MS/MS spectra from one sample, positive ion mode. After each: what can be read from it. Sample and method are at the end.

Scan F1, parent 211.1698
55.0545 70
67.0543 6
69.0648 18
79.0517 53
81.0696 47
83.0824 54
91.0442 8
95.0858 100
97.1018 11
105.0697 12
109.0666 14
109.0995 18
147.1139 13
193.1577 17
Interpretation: Likely formula C13H22O2 ([M+H]+, ion C13H23O2+). Retention time: 22.6 min.
Fragment ions: 55.0545: C4H7+; 67.0543: C5H7+; 81.0696: C6H9+; 95.0858: C7H11+; 97.1018: C7H13+; 105.0697: C8H9+; 193.1577: C13H21O+ (loss of H2O)

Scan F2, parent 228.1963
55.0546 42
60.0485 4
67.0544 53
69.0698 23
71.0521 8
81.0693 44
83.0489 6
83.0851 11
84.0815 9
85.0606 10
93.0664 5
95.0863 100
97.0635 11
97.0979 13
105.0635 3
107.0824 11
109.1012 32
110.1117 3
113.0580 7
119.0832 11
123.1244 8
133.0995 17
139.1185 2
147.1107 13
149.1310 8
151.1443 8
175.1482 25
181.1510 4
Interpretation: Composition C13H26NO2+; not identified further. A better scan would help confirm this. Retention time: 22.6 min.
Fragment ions: 55.0546: C4H7+; 67.0544: C5H7+; 69.0698: C5H9+; 81.0693: C6H9+; 83.0489: C5H7O+; 83.0851: C6H11+; 84.0815: C5H10N+; 97.0635: C6H9O+; 109.1012: C8H13+; 175.1482: C13H19+ (loss of 2 H2O + NH3)

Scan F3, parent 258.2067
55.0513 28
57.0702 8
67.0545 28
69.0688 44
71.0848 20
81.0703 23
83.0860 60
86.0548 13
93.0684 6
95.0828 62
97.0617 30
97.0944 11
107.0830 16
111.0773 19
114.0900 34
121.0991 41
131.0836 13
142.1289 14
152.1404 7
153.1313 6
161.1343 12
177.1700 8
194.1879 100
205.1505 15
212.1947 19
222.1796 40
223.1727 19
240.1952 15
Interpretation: Composition C14H28NO3+; not identified further. Retention time: 22.6 min.

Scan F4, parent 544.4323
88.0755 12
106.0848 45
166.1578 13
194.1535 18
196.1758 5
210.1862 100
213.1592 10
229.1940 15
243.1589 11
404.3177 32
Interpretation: Low-mass fragments fit 166.1578 C11H20N+, 88.0755 C4H10NO+. Retention time: 22.6 min.

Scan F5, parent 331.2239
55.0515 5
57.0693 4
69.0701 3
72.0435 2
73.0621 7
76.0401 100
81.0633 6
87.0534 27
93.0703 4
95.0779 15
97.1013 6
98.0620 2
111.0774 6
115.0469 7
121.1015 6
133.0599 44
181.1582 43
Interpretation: Low-mass fragments fit 121.1015 C9H13+, 97.1013 C7H13+. Retention time: 22.7 min.

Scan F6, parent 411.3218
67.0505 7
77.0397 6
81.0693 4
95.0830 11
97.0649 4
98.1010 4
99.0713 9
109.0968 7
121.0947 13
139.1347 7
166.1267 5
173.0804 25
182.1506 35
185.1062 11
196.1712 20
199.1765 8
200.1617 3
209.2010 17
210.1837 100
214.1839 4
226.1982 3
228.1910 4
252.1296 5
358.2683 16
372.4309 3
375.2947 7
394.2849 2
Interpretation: Ion formula probably C23H43N2O4+. Retention time: 22.7 min.
Fragment ions: 97.0649: C6H9O+; 173.0804: C8H13O4+; 185.1062: C12H13N2+; 209.2010: C13H25N2+; 210.1837: C13H24NO+

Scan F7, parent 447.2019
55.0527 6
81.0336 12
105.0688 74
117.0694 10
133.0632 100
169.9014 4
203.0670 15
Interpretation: Likely formula C24H30O8 ([M+H]+, ion C24H31O8+). Much of the strong signal is not assigned to this ion. Retention time: 23.2 min.

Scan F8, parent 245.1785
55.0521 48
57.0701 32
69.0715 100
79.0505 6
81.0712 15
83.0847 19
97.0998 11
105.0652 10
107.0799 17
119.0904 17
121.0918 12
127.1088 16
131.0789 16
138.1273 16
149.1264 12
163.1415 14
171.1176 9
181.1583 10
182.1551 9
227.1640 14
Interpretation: Low-mass fragments fit 138.1273 C9H16N+, 83.0847 C6H11+, 57.0701 C4H9+. Retention time: 23.6 min.

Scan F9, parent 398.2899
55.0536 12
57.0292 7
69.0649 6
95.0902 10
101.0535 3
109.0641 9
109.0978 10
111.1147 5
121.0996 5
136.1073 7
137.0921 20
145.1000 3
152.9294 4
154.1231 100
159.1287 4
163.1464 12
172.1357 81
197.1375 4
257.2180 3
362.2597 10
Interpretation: Ion formula probably C22H40NO5+. A better scan would help confirm this. Much of the strong signal is not assigned to this ion. Retention time: 23.8 min.

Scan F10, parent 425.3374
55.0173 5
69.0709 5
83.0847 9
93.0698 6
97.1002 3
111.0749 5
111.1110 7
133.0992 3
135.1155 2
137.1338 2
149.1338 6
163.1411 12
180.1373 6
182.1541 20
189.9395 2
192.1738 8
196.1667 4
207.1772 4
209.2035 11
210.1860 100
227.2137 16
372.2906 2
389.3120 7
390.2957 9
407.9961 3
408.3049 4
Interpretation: Ion formula probably C24H45N2O4+. A better scan would help confirm this. Retention time: 24.0 min.

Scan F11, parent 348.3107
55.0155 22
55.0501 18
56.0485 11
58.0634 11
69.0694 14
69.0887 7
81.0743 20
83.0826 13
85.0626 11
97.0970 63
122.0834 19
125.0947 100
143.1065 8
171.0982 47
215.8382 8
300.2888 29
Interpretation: Low-mass fragments fit 143.1065 C8H15O2+, 69.0694 C5H9+, 56.0485 C3H6N+. Retention time: 24.4 min.

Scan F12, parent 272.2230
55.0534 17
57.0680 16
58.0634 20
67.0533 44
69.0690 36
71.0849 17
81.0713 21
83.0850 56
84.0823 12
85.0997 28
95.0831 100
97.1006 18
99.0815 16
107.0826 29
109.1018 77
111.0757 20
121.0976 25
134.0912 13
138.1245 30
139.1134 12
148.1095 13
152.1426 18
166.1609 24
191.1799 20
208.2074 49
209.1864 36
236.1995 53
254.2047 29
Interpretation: Composition C15H30NO3+; not identified further. A better scan would help confirm this. Retention time: 24.4 min.

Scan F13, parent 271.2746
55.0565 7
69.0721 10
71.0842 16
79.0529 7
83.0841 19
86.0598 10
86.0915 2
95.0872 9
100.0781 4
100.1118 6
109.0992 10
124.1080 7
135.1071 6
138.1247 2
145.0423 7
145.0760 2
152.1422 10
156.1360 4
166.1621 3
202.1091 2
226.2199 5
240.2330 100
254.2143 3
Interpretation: Composition C16H35N2O+; not identified further. A better scan would help confirm this. Retention time: 24.4 min.

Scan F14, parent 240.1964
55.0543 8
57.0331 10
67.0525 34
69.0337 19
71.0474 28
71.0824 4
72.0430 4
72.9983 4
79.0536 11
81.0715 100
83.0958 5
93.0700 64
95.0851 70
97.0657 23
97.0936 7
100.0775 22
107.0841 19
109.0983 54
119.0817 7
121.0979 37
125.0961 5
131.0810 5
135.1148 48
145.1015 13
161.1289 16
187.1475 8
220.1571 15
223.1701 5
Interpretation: Composition C14H26NO2+; not identified further. A better scan would help confirm this. Much of the strong signal is not assigned to this ion. Retention time: 24.5 min.

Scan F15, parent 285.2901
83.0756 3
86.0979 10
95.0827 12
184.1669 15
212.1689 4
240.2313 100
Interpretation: Likely formula C17H36N2O ([M+H]+, ion C17H37N2O+). Retention time: 24.6 min.
Structure candidates for C17H36N2O [M+H]+, most likely first: N-[3-(Dimethylamino)propyl]dodecanamide, CCCCCCCCCCCC(=O)NCCCN(C)C, p=0.49; N-[2-(dimethylamino)ethyl]tridecanamide, CCCCCCCCCCCCC(=O)NCCN(C)C, p=0.05; N-[3-(ethylamino)propyl]dodecanamide, CCCCCCCCCCCC(=O)NCCCNCC, p=0.04; not listed, p=0.42
Fragment ions: 240.2313: C15H30NO+ (loss of C2H7N)

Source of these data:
Organism or sample type: Vibrio cholerae
Mass spectrometer: 6530A Q-TOF LC/MS
Preparation in this study: Cells washed with PBS, extracted with methanol:acetonitrile:ethyl acetate (1:1:1) by sonication, resuspended in water:acetonitrile 80:20. Nano-LC C18 with Q-TOF 6530 in positive mode, data-dependent MS2.
This injection: strain: O1 El Tor A1552 smooth variant; medium: Lysogeny Broth
Data set: Vibrio cholerae in planktonic and biofilm growth modes exposed to Ag nanoparticles
Keywords: vibrio cholerae, silver nanoparticles, planktonic, biofilm
Accession: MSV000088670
